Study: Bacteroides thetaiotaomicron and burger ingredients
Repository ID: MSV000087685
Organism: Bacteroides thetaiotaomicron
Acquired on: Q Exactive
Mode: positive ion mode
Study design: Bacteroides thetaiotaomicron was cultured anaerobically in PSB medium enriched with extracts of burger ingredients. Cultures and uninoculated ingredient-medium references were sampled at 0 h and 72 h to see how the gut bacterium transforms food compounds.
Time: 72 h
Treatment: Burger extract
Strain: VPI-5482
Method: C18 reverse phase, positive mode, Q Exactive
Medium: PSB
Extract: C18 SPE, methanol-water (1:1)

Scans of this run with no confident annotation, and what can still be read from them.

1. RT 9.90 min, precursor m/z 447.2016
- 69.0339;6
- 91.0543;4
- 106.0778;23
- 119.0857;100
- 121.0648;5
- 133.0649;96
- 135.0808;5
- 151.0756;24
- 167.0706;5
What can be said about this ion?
Ion C24H31O8+, likely [M+H]+ of C24H30O8; structure open. (p = 0.75).
Ranked candidates for C24H30O8 [M+H]+: COc1ccc(C2OC3COC(c4ccc(C)c(C)c4)OC3C(C(O)CO)O2)cc1OC, p=13%; COc1ccc(C2OCC3OC(c4ccc(C)c(C)c4)OC(C(O)CO)C3O2)cc1OC, p=9%; something else, p=78%

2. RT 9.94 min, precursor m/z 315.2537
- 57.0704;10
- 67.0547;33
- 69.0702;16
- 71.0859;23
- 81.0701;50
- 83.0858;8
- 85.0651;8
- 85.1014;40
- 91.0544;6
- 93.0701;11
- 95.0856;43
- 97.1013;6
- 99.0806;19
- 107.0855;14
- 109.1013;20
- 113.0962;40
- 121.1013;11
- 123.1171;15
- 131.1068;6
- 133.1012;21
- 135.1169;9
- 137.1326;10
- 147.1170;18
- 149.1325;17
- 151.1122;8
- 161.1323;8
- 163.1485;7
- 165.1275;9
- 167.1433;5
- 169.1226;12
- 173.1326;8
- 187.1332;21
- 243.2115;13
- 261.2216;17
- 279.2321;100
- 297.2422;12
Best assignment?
Ion C18H35O4+, likely [M+H]+ of C18H34O4; structure open. Likely class: Fatty Acyls. (p = 0.93)

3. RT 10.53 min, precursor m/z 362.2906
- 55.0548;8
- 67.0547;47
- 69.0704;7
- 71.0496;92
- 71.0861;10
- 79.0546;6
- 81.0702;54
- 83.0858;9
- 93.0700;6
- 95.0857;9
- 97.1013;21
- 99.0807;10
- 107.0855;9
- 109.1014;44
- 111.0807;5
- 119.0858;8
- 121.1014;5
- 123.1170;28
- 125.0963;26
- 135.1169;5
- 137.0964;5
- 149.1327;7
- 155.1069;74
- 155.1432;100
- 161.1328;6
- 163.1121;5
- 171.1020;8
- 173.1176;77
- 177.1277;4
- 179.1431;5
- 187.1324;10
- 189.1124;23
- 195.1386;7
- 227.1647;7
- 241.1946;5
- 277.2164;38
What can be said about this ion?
Assigned ions: 173.1176 C9H17O3+, 155.1432 C10H19O+, 155.1069 C9H15O2+, 81.0702 C6H9+, 71.0496 C4H7O+, 67.0547 C5H7+. Tentatively the lipid FA 19:1;O3 (C19H36O5, [M+NH4]+). (p = 0.65)

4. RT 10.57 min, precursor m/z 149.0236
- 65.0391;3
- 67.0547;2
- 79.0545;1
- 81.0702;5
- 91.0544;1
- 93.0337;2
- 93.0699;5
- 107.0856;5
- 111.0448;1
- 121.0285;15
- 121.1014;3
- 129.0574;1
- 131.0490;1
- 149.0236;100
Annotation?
Ion formula C8H5O3+; adduct and structure open.

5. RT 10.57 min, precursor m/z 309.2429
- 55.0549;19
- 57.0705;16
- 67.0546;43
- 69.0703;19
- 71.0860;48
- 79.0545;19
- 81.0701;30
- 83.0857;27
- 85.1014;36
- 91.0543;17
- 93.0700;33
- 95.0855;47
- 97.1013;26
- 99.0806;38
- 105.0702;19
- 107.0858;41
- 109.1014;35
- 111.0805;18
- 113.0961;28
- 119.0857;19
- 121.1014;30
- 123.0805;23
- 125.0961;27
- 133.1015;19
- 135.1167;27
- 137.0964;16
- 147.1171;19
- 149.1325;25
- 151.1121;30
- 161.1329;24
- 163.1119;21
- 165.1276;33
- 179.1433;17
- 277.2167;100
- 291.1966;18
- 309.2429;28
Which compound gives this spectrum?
Assigned ions: 277.2167 C18H29O2+, 71.0860 C5H11+. Tentatively the lipid FA 18:3;O methyl ester (C19H32O3, [M+H]+). (p = 0.62)

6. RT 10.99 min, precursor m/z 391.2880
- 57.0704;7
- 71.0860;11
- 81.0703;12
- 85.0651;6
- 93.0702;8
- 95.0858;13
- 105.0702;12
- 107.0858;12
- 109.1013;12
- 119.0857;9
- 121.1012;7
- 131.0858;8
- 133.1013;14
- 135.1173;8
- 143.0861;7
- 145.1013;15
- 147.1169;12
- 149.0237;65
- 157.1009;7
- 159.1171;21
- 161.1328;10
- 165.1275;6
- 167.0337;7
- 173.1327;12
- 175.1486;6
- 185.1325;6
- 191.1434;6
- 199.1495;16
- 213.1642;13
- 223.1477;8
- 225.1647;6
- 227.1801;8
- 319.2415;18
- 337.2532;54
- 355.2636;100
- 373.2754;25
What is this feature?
By mass alone: 173.1327 C13H17+, 159.1171 C12H15+, 145.1013 C11H13+, 133.1013 C10H13+, 95.0858 C7H11+.

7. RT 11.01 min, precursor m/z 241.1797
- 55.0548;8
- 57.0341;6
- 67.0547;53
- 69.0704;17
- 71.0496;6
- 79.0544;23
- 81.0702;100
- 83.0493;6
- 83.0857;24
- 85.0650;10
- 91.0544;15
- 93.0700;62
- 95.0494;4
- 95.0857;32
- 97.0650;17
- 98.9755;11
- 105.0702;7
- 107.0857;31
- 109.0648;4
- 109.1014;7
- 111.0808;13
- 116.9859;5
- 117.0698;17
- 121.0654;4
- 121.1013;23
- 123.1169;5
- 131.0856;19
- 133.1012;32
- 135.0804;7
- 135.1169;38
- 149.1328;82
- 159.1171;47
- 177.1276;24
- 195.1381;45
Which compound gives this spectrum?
Tentatively the lipid FA 12:2;O ethyl ester (C14H24O3, [M+H]+). (p = 0.57)

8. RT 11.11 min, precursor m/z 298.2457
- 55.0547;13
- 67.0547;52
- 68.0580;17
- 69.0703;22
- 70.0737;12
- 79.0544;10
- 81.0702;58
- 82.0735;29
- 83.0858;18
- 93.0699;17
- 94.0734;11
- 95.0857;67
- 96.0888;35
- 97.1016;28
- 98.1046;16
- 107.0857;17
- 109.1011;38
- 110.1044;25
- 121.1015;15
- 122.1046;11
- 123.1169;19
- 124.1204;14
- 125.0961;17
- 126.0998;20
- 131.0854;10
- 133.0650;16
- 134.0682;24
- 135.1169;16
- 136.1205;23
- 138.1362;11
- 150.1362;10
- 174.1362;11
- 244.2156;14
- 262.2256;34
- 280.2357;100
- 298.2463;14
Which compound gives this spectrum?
Ion formula C18H33O3+; adduct and structure open. What was isolated is the M+1 isotope of that ion. (p = 0.97)

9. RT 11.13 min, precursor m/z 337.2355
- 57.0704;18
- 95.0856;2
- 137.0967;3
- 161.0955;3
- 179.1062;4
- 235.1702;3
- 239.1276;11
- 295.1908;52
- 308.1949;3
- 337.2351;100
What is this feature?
Ion formula C18H34NaO4+; adduct and structure open. Another ion of the same compound would help confirm this.

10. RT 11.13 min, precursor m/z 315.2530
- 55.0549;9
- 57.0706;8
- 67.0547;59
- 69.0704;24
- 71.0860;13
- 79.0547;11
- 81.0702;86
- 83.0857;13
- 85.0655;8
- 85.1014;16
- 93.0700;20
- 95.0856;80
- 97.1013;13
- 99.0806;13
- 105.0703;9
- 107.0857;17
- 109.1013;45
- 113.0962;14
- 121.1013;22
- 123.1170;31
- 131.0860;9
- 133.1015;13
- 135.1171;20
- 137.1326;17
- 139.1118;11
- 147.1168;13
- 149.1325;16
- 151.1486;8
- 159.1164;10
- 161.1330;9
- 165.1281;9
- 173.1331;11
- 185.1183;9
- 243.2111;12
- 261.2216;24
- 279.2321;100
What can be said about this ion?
Fragments: 279.2321 C18H31O2+, 95.0856 C7H11+, 81.0702 C6H9+, 67.0547 C5H7+. Ion C18H35O4+, likely [M+H]+ of C18H34O4; structure open. Likely class: Fatty Acyls. (p = 0.93)

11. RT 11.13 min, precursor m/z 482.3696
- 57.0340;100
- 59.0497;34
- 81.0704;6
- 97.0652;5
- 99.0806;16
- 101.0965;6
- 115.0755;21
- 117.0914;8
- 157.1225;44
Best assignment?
Fragments: 157.1225 C9H17O2+, 117.0914 C6H13O2+, 115.0755 C6H11O2+, 99.0806 C6H11O+, 59.0497 C3H7O+, 57.0340 C3H5O+. Ion C24H52NO8+, likely [M+NH4]+ of C24H48O8; structure open. Likely class: Organooxygen compounds. (p = 0.88).
Ranked candidates for C24H48O8 [M+NH4]+: C=CCOCC(C)OCC(C)OCC(C)OCC(C)OCC(C)OCC(C)OCC(C)O (in silico), p=22%; something else, p=78%

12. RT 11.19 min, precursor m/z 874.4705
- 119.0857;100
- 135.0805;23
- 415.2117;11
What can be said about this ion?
By mass alone: 135.0805 C9H11O+, 119.0857 C9H11+.

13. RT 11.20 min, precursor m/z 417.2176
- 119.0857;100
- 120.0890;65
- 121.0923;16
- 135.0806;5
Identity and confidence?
Ranked ion formulas (unconfirmed): C26H29N2O3+ (81% of fragment height). Top candidate: [M+H]+ of C26H28N2O3. By mass alone: 135.0806 C9H11O+, 119.0857 C9H11+.

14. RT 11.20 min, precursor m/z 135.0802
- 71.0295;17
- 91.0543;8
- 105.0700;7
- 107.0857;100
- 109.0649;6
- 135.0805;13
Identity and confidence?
Ion C9H11O+, likely [M+H]+ of C9H10O; structure open. Likely class: Benzene and substituted derivatives. (p = 0.87).
Ranked candidates for C9H10O [M+H]+: 3,4-Dimethylbenzaldehyde, Cc1ccc(C=O)cc1C, p=15%; 2,4-Dimethylbenzaldehyde, Cc1ccc(C=O)c(C)c1, p=7%; 3,5-Dimethylbenzaldehyde, Cc1cc(C)cc(C=O)c1, p=4%; something else, p=74%

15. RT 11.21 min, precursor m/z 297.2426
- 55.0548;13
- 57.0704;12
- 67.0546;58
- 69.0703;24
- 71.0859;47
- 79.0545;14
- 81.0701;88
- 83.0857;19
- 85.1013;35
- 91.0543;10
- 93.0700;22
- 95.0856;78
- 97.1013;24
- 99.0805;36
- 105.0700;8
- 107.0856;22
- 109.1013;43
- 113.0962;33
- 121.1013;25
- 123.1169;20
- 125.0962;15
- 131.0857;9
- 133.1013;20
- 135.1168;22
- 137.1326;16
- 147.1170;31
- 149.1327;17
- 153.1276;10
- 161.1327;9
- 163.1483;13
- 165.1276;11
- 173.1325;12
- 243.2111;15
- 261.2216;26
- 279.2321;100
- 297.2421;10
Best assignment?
Main product ions: 279.2321 C18H31O2+, 95.0856 C7H11+, 81.0701 C6H9+, 67.0546 C5H7+. Tentatively the lipid FA 18:1;O2 (C18H34O4, [M+H-H2O]+). (p = 0.54)

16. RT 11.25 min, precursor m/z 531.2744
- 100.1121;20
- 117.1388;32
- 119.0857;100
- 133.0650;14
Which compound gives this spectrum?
Ranked ion formulas (unconfirmed): C25H43N2O8S+ (88% of fragment height). By mass alone: 119.0857 C9H11+, 117.1388 C6H17N2+, 100.1121 C6H14N+.
